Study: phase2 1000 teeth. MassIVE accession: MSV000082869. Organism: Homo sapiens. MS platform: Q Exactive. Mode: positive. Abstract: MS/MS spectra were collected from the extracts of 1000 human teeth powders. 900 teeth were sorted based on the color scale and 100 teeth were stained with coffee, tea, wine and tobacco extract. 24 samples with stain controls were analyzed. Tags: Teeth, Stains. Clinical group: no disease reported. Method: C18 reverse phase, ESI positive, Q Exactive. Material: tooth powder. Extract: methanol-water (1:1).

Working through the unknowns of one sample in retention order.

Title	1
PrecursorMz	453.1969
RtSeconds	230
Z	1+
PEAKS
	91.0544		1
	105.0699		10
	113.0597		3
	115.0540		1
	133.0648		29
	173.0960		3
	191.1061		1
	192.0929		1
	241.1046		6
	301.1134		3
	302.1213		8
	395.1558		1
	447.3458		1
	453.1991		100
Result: Candidate ion formulas, none certain: C20H29N4O8+ 0.16. By mass alone: 113.0597 C6H9O2+, 105.0699 C8H9+.

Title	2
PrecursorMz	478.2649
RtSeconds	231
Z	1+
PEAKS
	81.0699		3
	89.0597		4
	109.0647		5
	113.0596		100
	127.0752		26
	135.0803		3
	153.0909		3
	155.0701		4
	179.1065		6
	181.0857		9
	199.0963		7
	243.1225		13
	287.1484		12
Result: Candidate ion formulas, none certain: C22H40NO10+ 0.83; C23H44NO5S2+ 0.12. Top candidate: [M+NH4]+ of C22H36O10. If C22H40NO10+: assigned ions: 287.1484 C14H23O6+, 243.1225 C12H19O5+, 199.0963 C10H15O4+, 181.0857 C10H13O3+, 179.1065 C11H15O2+, 155.0701 C8H11O3+, 127.0752 C7H11O2+, 113.0596 C6H9O2+, 109.0647 C7H9O+.

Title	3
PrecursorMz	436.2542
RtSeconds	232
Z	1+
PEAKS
	83.0856		8 "C6H11+"
	103.0389		2
	107.0490		2
	111.0804		6 "C7H11O+"
	113.0596		100 "C6H9O2+"
	117.0545		33 "C5H9O3+"
	119.0491		5 "C8H7O+"
	129.0909		24 "C7H13O2+"
	131.0491		7 "C9H7O+"
	133.0647		3
	135.0439		33 "C8H7O2+"
	135.0802		5 "C9H11O+"
	145.0647		2
	149.0598		2
	161.0960		6 "C11H13O+"
	173.0960		68 "C12H13O+"
	173.1172		13 "C9H17O3+"
	179.1066		4 "C11H15O2+"
	191.1065		2
	201.1120		63 "C10H17O4+"
	245.1382		12 "C12H21O5+ (C8H17NO4 lost)"
	251.1275		27
	401.2171		8 "C20H33O8+ (H2O + NH3 lost)"
Result: Ion C20H38NO9+, likely [M+NH4]+ of C20H34O9; structure open. This scan alone may not settle the call.
Structure candidates for C20H34O9 [M+NH4]+, most likely first: C=C(C)C(=O)OCCOCCOCCOCCOCCOCCOC(=O)C(=C)C: 0.12 | none of these: 0.88

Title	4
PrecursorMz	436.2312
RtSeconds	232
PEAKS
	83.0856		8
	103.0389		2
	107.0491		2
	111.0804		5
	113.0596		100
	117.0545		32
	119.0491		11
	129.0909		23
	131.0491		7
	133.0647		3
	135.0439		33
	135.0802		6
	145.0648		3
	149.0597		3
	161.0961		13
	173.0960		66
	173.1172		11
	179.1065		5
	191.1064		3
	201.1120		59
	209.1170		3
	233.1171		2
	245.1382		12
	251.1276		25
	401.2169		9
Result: Candidate ion formulas, none certain: C23H34NO7+ 0.32. By mass alone: 173.1172 C9H17O3+, 129.0909 C7H13O2+, 117.0545 C5H9O3+, 113.0596 C6H9O2+, 111.0804 C7H11O+, 83.0856 C6H11+.

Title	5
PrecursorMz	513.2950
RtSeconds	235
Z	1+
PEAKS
	107.0491		9 "C7H7O+"
	126.0913		2
	133.0647		2
	135.0804		100 "C9H11O+"
	143.0703		11 "C7H11O3+"
	143.1179		35 "C7H15N2O+"
	173.0959		4
	211.1440		6 "C11H19N2O2+"
	267.1377		39 "C18H19O2+"
	353.1760		4
	481.2044		7
	513.2963		51 "C29H41N2O6+ (precursor)"
Result: Ion C29H41N2O6+, likely [M+H]+ of C29H40N2O6; structure open. Class: Benzene and substituted derivatives.

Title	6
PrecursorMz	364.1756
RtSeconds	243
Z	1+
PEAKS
	81.0700		3
	93.0699		3
	95.0856		5 "C7H11+"
	109.0648		7 "C7H9O+"
	111.0803		4 "C7H11O+"
	113.0597		17 "C6H9O2+"
	125.0599		3
	127.0754		10 "C7H11O2+"
	129.0910		3
	139.0753		22 "C8H11O2+"
	157.0860		2
	167.0703		97 "C9H11O3+ (C10H15NO3 lost)"
	185.0807		20 "C9H13O4+ (C10H13NO2 lost)"
	318.1334		44 "C17H20NO5+ (C2H6O lost)"
	329.1750		2
	364.1756		100 "C19H26NO6+ (precursor)"
Result: Ion C19H26NO6+, likely [M+H]+ of C19H25NO6; structure open. Class: Benzene and substituted derivatives.

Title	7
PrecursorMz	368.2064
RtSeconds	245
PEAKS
	83.0489		3
	85.0647		3
	89.0597		17 "C4H9O2+"
	101.0597		100 "C5H9O2+"
	113.0597		11 "C6H9O2+"
	127.0753		16 "C7H11O2+"
	134.0592		5 "C8H8NO+"
	135.0795		3
	137.9054		3
	154.0777		20 "C12H10+•"
	178.0849		5
	192.1007		4
	196.9338		4
	214.9453		8
	216.1022		11
	262.1434		26 "C15H20NO3+ (C4H10O3 lost)"
	272.9656		6
	274.9805		8
	322.1648		77 "C17H24NO5+ (C2H6O lost)"
	333.2032		3
	368.2067		10 "C19H30NO6+ (precursor)"
Result: Best ion formula, uncertain: C19H30NO6+.

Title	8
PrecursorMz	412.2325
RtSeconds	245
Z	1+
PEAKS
	83.0492		6 "C5H7O+"
	85.0648		2
	89.0597		88 "C4H9O2+"
	99.0440		6 "C5H7O2+"
	101.0597		2
	113.0596		7 "C6H9O2+"
	115.0389		3
	117.0543		2
	127.0752		100 "C7H11O2+"
	131.0489		3
	133.0858		60 "C6H13O3+"
	134.0599		30 "C8H8NO+"
	164.0703		2
	167.0257		22
	178.0861		36 "C10H12NO2+"
	185.0363		6
	189.1124		2
	192.1017		8 "C11H14NO2+"
	216.1019		85 "C13H14NO2+ (C8H20O5 lost)"
	227.0833		14
	234.1123		6 "C13H16NO3+ (C8H18O4 lost)"
	262.1434		46 "C15H20NO3+ (C6H14O4 lost)"
	278.1382		2
	294.1331		12 "C15H20NO5+ (C6H14O2 lost)"
	366.1909		97 "C19H28NO6+ (C2H6O lost)"
	412.2348		20 "C21H34NO7+ (precursor)"
Result: Ion C21H34NO7+, likely [M+H]+ of C21H33NO7; structure open.

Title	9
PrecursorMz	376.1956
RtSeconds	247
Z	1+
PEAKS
	95.0855		2
	99.0441		36 "C5H7O2+"
	113.0597		100 "C6H9O2+"
	113.0960		15 "C7H13O+"
	119.0491		7 "C8H7O+"
	135.0803		7 "C9H11O+"
	141.0909		11 "C8H13O2+"
	161.0961		11 "C11H13O+"
	185.1172		12 "C10H17O3+ (C7H13NO5 lost)"
	191.1066		3
	209.1173		3
Result: Best ion formula, uncertain: C17H30NO8+.

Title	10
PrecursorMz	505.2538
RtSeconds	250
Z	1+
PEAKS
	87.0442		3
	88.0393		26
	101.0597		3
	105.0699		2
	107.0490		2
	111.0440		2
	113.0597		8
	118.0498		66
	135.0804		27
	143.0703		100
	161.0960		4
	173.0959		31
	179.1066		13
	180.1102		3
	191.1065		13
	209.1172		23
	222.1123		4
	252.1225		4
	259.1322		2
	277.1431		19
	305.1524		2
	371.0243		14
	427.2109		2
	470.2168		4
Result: Candidate ion formulas, none certain: C26H37N2O8+ 0.51. If C26H37N2O8+: assigned ions: 470.2168 C26H32NO7+, 277.1431 C16H21O4+, 209.1172 C12H17O3+, 191.1065 C12H15O2+, 179.1066 C11H15O2+, 173.0959 C12H13O+, 161.0960 C11H13O+, 143.0703 C7H11O3+, 135.0804 C9H11O+, 118.0498 C4H8NO3+, 113.0597 C6H9O2+, 88.0393 C3H6NO2+.

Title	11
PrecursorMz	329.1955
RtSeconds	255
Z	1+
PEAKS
	81.0700		5 "C6H9+"
	87.0440		2
	89.0597		73 "C4H9O2+"
	95.0855		3
	98.9842		6
	107.0705		2
	107.0855		3
	109.1012		5 "C8H13+"
	113.0597		55 "C6H9O2+"
	123.1168		48 "C9H15+"
	133.0859		100 "C6H13O3+ (C11H16O3 lost)"
	151.1117		24 "C10H15O+ (C7H14O5 lost)"
	179.1067		18 "C11H15O2+ (C6H14O4 lost)"
	195.1380		15 "C12H19O2+ (C5H10O4 lost)"
	197.1170		6 "C11H17O3+ (C6H12O3 lost)"
	223.1330		6 "C13H19O3+ (C4H10O3 lost)"
	225.1849		2
	241.1434		39 "C13H21O4+ (C4H8O2 lost)"
	311.2029		6
	329.1959		28 "C17H29O6+ (precursor)"
Result: Best ion formula, uncertain: C17H29O6+.

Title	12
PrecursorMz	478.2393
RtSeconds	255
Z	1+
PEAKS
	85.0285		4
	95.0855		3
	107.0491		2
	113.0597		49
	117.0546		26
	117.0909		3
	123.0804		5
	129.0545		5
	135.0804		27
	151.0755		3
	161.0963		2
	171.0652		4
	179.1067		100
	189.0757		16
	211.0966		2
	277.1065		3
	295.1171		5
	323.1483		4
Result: Candidate ion formulas, none certain: C20H36N3O10+ 0.32; C23H37NNaO8+ 0.11. By mass alone: 135.0804 C9H11O+, 117.0546 C5H9O3+, 113.0597 C6H9O2+.

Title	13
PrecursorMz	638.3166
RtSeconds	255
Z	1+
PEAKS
	89.0597		4
	107.0490		3
	113.0596		17 "C6H9O2+"
	133.0859		5 "C6H13O3+"
	135.0803		67 "C9H11O+"
	161.0960		2
	173.0961		80 "C12H13O+"
	191.1066		3
	209.1172		100 "C12H17O3+"
	259.1327		6 "C16H19O3+"
	341.1746		4 "C21H25O4+"
	427.2114		18 "C25H31O6+"
Result: Best ion formula, uncertain: C32H48NO12+.

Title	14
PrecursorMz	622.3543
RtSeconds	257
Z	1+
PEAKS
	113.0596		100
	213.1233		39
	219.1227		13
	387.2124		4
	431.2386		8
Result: Candidate ion formulas, none certain: C28H52N3O12+ 0.50. By mass alone: 113.0596 C6H9O2+.

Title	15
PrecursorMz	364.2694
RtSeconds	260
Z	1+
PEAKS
	81.0700		9 "C6H9+"
	83.0857		7 "C6H11+"
	87.0441		27 "C4H7O2+"
	93.0699		3
	95.0855		6 "C7H11+"
	97.0647		3
	97.1012		4 "C7H13+"
	105.0546		2
	107.0855		6 "C8H11+"
	109.1013		3
	111.0803		3
	113.0597		40 "C6H9O2+"
	121.1012		7 "C9H13+"
	123.1167		2
	127.0757		3
	129.0910		22 "C7H13O2+"
	131.0703		100 "C6H11O3+"
	133.0645		2
	139.0754		3
	163.1482		28 "C12H19+"
	167.0703		7 "C9H11O3+ (C9H27NO3 lost)"
	181.1586		27 "C12H21O+ (C6H17NO5 lost)"
	199.1689		9 "C12H23O2+ (C6H15NO4 lost)"
	225.1850		42
	243.1955		3
	249.1852		2
	273.2209		4
	293.2102		2
	301.2162		3
	304.1539		15
	311.2209		5 "C18H31O4+ (2 H2O + NH3 lost)"
	318.1341		6
	319.2263		2
	320.1852		3
	329.2321		85 "C18H33O5+ (H2O + NH3 lost)"
	347.2187		5
Result: Best ion formula, uncertain: C18H38NO6+.
Structure candidates for C18H34O6 [M+NH4]+, most likely first: Sorbitan monolaurate, CCCCCCCCCCCC(=O)OCC(O)C1OCC(O)C1O: 0.30 | ascr#20, CC(CCCCCCCCCC(=O)O)OC1OC(C)C(O)CC1O: 0.09 | none of these: 0.61

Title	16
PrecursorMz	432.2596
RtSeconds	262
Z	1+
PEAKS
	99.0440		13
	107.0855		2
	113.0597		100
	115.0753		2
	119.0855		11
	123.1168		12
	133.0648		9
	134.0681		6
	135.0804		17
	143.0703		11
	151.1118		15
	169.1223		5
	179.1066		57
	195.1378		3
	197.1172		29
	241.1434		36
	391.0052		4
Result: Candidate ion formulas, none certain: C21H38NO8+ 0.38. By mass alone: 151.1118 C10H15O+, 143.0703 C7H11O3+, 135.0804 C9H11O+, 123.1168 C9H15+, 119.0855 C9H11+, 113.0597 C6H9O2+, 99.0440 C5H7O2+.
